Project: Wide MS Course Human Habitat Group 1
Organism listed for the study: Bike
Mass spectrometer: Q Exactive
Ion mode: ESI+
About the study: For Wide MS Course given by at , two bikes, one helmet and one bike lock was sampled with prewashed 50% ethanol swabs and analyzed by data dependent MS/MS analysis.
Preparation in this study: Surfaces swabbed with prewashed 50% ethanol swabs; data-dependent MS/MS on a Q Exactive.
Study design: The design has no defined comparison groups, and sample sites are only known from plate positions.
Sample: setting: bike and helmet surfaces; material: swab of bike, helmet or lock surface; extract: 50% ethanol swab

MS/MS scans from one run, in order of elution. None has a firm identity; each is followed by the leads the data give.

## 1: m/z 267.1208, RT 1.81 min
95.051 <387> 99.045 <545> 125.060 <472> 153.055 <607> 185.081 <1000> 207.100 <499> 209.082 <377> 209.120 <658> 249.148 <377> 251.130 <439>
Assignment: Losses from the precursor: C2H4O2 to 207.100. Fragments with one fitting formula: 153.055 C8H9O3+, 125.060 C7H9O2+, 99.045 C5H7O2+.

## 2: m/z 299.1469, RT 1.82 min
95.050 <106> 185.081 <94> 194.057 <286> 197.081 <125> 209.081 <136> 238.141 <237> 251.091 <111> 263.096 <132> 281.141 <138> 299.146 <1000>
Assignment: Fragments with one fitting formula: 95.050 C6H7O+.

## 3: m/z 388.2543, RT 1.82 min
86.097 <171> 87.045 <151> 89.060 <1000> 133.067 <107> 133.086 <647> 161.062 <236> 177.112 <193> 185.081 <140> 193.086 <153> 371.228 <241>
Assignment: [M+NH4]+ of C16H34O9, probably Octaethylene glycol, OCCOCCOCCOCCOCCOCCOCCOCCO. Likely class: Organooxygen compounds. Confidence 0.85.
Chance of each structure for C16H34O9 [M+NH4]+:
  Octaethylene glycol, OCCOCCOCCOCCOCCOCCOCCOCCO (0.85)
  none of these (0.15)

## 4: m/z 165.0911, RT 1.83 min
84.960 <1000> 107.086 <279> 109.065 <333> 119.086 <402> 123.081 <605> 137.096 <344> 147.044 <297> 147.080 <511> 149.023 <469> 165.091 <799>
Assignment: Losses from the precursor: H2O to 147.080, CO to 137.096, CH2O2 to 119.086. Fragments with one fitting formula: 119.086 C9H11+, 109.065 C7H9O+, 107.086 C8H11+.

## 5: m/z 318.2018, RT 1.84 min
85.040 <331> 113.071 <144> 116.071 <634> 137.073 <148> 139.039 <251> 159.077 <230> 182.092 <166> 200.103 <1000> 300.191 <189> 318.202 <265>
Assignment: Tentative composition C14H28N3O5+. Confidence 0.61.

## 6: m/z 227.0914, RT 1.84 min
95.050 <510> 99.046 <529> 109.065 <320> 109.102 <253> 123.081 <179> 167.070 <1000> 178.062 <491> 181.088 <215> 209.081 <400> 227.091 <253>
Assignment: C11H15O5+; most likely C11H14O5 as [M+H]+. No structure assigned. This scan alone may not settle the call. Confidence 0.79.

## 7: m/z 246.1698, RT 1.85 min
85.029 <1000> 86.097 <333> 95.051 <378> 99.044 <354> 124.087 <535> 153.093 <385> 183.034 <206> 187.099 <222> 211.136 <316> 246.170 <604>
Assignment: Tentative composition C12H24NO4+.

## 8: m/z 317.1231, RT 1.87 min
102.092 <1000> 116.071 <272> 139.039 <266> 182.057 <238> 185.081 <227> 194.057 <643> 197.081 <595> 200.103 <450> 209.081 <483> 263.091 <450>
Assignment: C14H21O8+; most likely C14H20O8 as [M+H]+. No structure assigned. Confidence 0.96.

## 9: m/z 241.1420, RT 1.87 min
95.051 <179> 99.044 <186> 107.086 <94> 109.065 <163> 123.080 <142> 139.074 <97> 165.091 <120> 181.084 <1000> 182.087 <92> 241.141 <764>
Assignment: Tentative composition C11H22NaO4+. Confidence 0.59.

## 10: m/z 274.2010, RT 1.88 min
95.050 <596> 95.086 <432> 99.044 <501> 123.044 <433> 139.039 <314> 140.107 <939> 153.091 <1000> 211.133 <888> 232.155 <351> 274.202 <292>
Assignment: Tentative composition C14H28NO4+. This scan alone may not settle the call. Confidence 0.83.

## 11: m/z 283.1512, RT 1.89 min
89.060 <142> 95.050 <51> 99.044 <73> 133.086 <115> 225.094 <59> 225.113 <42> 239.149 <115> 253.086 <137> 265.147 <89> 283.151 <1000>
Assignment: Tentative composition C13H24NaO5+. This scan alone may not settle the call.

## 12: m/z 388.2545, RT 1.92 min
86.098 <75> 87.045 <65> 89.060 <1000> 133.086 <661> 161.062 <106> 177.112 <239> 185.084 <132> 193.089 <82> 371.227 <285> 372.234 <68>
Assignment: [M+NH4]+ of C16H34O9, probably Octaethylene glycol, OCCOCCOCCOCCOCCOCCOCCOCCO. Likely class: Organooxygen compounds. Confidence 0.86.
Chance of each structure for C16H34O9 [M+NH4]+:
  Octaethylene glycol, OCCOCCOCCOCCOCCOCCOCCOCCO (0.86)
  none of these (0.14)

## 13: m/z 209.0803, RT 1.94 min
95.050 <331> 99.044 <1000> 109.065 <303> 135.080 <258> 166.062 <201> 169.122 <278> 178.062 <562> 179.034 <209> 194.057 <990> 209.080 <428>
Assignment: C11H13O4+; most likely C11H12O4 as [M+H]+. No structure assigned. Confidence 0.82.
Chance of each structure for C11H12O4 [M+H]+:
  4,6,7-trimethoxy-1-benzofuran, COc1cc(OC)c2ccoc2c1OC (0.21)
  4,5,7-trimethoxy-2-benzofuran, COc1cc(OC)c2cocc2c1OC (0.04)
  4,5,6-trimethoxy-1-benzofuran, COc1cc2occc2c(OC)c1OC (0.04)
  none of these (0.71)

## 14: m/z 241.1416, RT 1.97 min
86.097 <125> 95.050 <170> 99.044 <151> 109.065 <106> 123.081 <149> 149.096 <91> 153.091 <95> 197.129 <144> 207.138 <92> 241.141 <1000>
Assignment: Fragments with one fitting formula: 149.096 C10H13O+, 86.097 C5H12N+.

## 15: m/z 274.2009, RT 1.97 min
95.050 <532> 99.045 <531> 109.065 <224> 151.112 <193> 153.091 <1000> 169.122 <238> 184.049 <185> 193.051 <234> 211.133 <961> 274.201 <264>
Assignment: C14H28NO4+; most likely C14H24O4 as [M+NH4]+. No structure assigned.

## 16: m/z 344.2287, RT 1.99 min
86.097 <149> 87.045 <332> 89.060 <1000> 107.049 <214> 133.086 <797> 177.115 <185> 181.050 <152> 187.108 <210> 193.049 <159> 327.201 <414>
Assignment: [M+NH4]+ of C14H30O8, probably heptaethylene glycol, OCCOCCOCCOCCOCCOCCOCCO. This scan alone may not settle the call. Confidence 0.73.
Chance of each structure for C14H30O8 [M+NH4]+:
  heptaethylene glycol, OCCOCCOCCOCCOCCOCCOCCO (0.73)
  none of these (0.27)

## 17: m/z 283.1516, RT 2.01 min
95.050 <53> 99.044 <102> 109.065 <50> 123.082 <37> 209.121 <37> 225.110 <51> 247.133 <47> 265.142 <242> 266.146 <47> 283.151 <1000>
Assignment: C13H24NaO5+; most likely C13H24O5 as [M+Na]+. No structure assigned. This scan alone may not settle the call. Confidence 0.77.

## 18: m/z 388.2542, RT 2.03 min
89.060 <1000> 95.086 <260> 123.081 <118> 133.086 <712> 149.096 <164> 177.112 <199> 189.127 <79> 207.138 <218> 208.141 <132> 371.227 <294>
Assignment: [M+NH4]+ of C16H34O9, probably Octaethylene glycol, OCCOCCOCCOCCOCCOCCOCCOCCO. Confidence 0.83.
Chance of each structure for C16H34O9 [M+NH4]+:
  Octaethylene glycol, OCCOCCOCCOCCOCCOCCOCCOCCO (0.83)
  none of these (0.17)

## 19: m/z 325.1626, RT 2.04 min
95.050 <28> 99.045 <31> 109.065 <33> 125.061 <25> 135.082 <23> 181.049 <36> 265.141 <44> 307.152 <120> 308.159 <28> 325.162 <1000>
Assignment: Tentative composition C15H26NaO6+.

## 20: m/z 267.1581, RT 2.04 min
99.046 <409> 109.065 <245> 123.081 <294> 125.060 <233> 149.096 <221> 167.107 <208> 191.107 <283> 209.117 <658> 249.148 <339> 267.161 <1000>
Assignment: Losses from the precursor: H2O to 249.148. Fragments with one fitting formula: 149.096 C10H13O+, 125.060 C7H9O2+, 109.065 C7H9O+.

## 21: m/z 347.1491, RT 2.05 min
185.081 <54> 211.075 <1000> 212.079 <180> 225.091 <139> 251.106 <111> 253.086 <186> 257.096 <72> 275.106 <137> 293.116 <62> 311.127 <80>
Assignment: [M+H]+ of C19H22O6; a weak lead is Oc1ccc2cc1-c1cc(ccc1O)CC(O)C(O)CC(O)C(O)C2 or something close to it. Confidence 0.51.
Chance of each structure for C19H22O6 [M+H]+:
  Oc1ccc2cc1-c1cc(ccc1O)CC(O)C(O)CC(O)C(O)C2 (0.35)
  Oc1ccc2cc1-c1cc(ccc1O)CC(O)C(O)C(O)CC(O)C2 (0.11)
  none of these (0.54)

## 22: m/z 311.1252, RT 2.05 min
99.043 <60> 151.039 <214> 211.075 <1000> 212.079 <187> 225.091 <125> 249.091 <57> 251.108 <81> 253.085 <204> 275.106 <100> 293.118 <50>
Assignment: Ranked ion formulas (unconfirmed): C17H20NaO4+ 0.14.

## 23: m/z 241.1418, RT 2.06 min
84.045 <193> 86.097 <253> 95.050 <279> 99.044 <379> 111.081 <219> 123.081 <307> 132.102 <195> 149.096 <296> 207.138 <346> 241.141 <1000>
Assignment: Fragments with one fitting formula: 132.102 C6H14NO2+, 111.081 C7H11O+, 86.097 C5H12N+.

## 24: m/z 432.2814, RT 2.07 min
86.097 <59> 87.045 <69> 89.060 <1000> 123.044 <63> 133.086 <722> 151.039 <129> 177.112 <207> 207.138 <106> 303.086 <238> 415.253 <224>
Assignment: Tentatively Nonaethylene glycol, OCCOCCOCCOCCOCCOCCOCCOCCOCCO (C18H38O10, [M+NH4]+). This scan alone may not settle the call. Confidence 0.62.
Chance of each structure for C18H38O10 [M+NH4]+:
  Nonaethylene glycol, OCCOCCOCCOCCOCCOCCOCCOCCOCCO (0.62)
  none of these (0.38)

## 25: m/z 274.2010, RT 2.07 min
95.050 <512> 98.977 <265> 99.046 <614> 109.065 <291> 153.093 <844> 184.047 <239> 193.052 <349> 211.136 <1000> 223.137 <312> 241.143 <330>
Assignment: Tentative composition C14H28NO4+. This scan alone may not settle the call. Some main peaks are unassigned, so the spectrum may be mixed.

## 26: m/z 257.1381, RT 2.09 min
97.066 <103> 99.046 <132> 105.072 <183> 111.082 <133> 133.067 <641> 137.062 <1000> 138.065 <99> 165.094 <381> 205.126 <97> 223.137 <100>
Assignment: Tentative composition C13H21O5+. Another ion of the same compound would help confirm this. Some main peaks are unassigned, so the spectrum may be mixed.

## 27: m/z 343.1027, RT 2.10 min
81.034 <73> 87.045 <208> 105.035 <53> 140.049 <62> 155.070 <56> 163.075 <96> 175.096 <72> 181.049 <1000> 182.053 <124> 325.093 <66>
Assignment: [M+H-H2O]+ of C15H20O10; a weak lead is COc1cc(C(=O)OCC2OC(O)C(O)C(O)C2O)cc(OC)c1O or something close to it. Likely class: Tannins. Confidence 0.51.
Chance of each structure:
  COc1cc(C(=O)OCC2OC(O)C(O)C(O)C2O)cc(OC)c1O as [M+H-H2O]+ (0.33)
  Benzoic acid + 1O, 2MeO, O-Hex, COc1cc(C(=O)OC2OC(CO)C(O)C(O)C2O)cc(OC)c1O as [M+H-H2O]+ (0.09)
  COc1cc2cc(OC)c1OC1OC(COC2=O)C(O)C(O)C1O as [M+H]+ (0.03)
  none of these (0.55)

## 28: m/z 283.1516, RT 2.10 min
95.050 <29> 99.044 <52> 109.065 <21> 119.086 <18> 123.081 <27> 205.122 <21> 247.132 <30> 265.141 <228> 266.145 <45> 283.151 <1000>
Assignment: C13H24NaO5+; most likely C13H24O5 as [M+Na]+. No structure assigned. This scan alone may not settle the call. Confidence 0.77.

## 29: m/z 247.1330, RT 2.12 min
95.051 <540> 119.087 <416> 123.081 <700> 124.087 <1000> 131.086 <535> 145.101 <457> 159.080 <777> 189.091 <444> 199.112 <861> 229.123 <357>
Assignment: Losses from the precursor: H2O to 229.123. Fragments with one fitting formula: 145.101 C11H13+, 131.086 C10H11+, 124.087 C6H10N3+.

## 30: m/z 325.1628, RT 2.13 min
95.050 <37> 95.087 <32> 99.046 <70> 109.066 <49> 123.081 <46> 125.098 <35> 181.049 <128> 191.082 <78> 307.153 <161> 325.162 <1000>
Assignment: Tentative composition C15H26NaO6+. This scan alone may not settle the call.

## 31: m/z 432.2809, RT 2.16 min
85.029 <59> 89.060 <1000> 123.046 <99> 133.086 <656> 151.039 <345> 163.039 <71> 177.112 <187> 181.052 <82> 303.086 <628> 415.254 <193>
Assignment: Tentatively Nonaethylene glycol, OCCOCCOCCOCCOCCOCCOCCOCCOCCO (C18H38O10, [M+NH4]+). Likely class: Organooxygen compounds. Confidence 0.67.
Chance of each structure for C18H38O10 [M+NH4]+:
  Nonaethylene glycol, OCCOCCOCCOCCOCCOCCOCCOCCOCCO (0.67)
  none of these (0.33)

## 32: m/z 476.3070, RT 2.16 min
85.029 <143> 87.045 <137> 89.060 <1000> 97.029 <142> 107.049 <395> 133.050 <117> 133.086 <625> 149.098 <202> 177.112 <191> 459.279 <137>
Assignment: [M+NH4]+ of C20H42O11, probably decaethylene glycol, OCCOCCOCCOCCOCCOCCOCCOCCOCCOCCO. Confidence 0.83.
Chance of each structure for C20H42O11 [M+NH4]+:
  decaethylene glycol, OCCOCCOCCOCCOCCOCCOCCOCCOCCOCCO (0.83)
  none of these (0.17)

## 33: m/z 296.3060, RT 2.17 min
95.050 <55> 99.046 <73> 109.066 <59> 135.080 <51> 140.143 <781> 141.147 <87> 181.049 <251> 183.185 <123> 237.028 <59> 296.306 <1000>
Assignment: Tentative composition C18H38N3+. Confidence 0.63.

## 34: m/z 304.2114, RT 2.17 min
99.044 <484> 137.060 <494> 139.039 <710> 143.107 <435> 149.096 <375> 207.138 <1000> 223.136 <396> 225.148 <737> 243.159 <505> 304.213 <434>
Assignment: Tentative composition C15H30NO5+. This scan alone may not settle the call. Confidence 0.73.
